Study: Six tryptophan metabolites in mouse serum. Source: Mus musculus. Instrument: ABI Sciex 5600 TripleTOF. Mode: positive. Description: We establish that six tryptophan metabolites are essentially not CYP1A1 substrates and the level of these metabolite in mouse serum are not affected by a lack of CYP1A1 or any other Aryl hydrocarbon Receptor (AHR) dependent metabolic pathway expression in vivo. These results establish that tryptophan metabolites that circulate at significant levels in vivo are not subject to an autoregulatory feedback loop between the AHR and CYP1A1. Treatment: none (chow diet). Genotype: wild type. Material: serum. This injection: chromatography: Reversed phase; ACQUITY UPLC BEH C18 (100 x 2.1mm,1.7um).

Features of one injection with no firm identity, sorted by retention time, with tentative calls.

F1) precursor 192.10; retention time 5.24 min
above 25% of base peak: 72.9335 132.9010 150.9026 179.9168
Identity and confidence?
Reads as inorganic or metal-containing ion. This scan alone may not settle the call.

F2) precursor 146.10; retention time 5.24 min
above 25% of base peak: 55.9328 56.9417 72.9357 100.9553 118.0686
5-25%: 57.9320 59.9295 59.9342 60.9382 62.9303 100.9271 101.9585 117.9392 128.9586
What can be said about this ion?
Reads as inorganic or metal-containing ion.

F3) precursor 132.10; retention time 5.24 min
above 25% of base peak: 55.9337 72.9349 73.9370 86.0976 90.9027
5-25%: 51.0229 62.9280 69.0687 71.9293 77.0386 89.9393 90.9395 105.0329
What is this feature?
Unknown. The spectrum may be mixed.

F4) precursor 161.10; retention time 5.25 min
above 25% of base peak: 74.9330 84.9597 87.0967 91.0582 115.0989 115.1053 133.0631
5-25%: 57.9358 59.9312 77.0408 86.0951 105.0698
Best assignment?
Reads as inorganic or metal-containing ion. This scan alone may not settle the call. The spectrum may be mixed.

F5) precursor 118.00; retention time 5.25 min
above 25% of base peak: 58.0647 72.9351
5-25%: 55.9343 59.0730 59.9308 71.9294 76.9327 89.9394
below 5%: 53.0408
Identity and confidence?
Reads as inorganic or metal-containing ion.

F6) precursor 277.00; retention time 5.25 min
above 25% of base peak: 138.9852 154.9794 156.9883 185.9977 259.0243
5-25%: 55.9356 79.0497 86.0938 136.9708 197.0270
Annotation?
Reads as inorganic or metal-containing ion. This scan alone may not settle the call.

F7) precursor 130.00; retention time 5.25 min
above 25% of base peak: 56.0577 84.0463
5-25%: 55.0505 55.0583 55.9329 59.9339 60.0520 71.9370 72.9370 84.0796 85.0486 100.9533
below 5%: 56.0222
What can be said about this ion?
Reads as inorganic or metal-containing ion. This scan alone may not settle the call.

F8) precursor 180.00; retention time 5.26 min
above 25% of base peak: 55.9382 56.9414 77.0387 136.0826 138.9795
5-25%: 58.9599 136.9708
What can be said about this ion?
Reads as inorganic or metal-containing ion. This scan alone may not settle the call.

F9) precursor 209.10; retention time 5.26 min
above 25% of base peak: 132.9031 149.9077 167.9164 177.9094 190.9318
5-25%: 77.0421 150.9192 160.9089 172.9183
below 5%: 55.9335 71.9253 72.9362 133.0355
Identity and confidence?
Reads as inorganic or metal-containing ion.

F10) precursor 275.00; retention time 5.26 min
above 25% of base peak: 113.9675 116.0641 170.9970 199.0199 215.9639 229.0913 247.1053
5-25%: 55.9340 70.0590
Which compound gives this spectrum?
Reads as inorganic or metal-containing ion. This scan alone may not settle the call.

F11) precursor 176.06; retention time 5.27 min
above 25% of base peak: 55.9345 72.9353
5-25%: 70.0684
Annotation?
Reads as inorganic or metal-containing ion. This scan alone may not settle the call.

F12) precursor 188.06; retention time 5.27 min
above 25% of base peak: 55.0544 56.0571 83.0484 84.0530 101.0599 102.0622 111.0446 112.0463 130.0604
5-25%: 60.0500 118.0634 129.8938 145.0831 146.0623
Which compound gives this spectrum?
Reads as inorganic or metal-containing ion. This scan alone may not settle the call.

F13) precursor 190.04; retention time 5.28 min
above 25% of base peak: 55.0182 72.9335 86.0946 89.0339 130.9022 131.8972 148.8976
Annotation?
Reads as inorganic or metal-containing ion. This scan alone may not settle the call.

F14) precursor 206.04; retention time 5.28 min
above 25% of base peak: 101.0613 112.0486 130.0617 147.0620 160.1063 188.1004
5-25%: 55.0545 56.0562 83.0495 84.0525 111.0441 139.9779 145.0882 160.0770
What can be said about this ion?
Unknown.

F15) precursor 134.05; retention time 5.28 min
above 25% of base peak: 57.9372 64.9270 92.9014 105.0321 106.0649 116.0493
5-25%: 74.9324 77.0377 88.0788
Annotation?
Reads as inorganic or metal-containing ion. This scan alone may not settle the call.

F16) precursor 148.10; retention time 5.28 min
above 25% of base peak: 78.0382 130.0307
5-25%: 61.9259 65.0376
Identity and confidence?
Reads as inorganic or metal-containing ion. This scan alone may not settle the call.

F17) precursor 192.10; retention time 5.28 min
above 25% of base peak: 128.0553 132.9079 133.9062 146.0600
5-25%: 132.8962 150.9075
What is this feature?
Reads as inorganic or metal-containing ion. This scan alone may not settle the call.

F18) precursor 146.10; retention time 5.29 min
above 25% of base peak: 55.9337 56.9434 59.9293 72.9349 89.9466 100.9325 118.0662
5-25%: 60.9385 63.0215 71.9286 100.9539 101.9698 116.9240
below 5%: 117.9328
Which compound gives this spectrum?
Reads as inorganic or metal-containing ion.

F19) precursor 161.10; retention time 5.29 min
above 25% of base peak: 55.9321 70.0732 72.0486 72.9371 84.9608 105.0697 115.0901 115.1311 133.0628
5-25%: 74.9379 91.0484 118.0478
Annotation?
Reads as inorganic or metal-containing ion. This scan alone may not settle the call.

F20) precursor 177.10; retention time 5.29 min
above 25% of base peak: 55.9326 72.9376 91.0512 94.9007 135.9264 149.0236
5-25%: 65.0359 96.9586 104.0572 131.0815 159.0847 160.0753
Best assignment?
By mass alone: 160.0753 C10H10NO+, 131.0815 C5H11N2O2+.

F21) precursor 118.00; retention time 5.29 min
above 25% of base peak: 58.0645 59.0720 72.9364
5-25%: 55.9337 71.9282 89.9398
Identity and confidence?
Reads as inorganic or metal-containing ion.

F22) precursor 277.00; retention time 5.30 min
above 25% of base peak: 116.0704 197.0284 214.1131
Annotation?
Reads as inorganic or metal-containing ion. This scan alone may not settle the call.

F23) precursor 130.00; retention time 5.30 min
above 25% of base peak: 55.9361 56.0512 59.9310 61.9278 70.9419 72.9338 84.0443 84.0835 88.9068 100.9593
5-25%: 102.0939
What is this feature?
Reads as inorganic or metal-containing ion. This scan alone may not settle the call.

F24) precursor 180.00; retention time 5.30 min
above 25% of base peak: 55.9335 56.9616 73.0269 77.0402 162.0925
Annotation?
Reads as inorganic or metal-containing ion. This scan alone may not settle the call.

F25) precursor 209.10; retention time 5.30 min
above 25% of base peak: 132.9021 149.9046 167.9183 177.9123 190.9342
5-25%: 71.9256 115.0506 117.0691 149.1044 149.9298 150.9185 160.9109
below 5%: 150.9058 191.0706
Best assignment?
Reads as inorganic or metal-containing ion.

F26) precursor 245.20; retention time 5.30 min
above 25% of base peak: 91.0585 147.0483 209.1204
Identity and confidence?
Reads as inorganic or metal-containing ion. This scan alone may not settle the call.

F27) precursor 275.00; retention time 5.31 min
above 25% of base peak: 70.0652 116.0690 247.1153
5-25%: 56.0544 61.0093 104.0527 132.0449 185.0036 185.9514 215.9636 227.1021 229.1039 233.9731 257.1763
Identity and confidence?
Reads as inorganic or metal-containing ion. This scan alone may not settle the call.

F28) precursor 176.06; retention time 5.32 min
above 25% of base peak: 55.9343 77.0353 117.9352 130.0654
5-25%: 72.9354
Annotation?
Reads as inorganic or metal-containing ion. This scan alone may not settle the call.

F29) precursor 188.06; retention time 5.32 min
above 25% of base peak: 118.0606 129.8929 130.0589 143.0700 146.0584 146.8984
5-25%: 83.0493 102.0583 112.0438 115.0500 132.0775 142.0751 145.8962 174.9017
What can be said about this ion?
Reads as inorganic or metal-containing ion. This scan alone may not settle the call.
